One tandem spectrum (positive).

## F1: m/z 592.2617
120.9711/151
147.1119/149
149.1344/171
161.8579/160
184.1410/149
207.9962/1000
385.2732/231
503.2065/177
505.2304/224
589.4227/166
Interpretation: Tentative composition C28H44NNaO9P+. This scan alone may not settle the call. Retention 387 s.

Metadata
Organism: Mus musculus
MS platform: maXis
Study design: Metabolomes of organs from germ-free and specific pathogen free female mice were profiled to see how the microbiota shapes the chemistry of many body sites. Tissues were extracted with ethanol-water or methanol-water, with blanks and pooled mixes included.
Sex: female
Extract: ethanol-water (9:1)
Method: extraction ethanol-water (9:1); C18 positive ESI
Health: healthy
Genotype: germ free
Project: 3D Germ Free and Specific Pathogen Free Mice
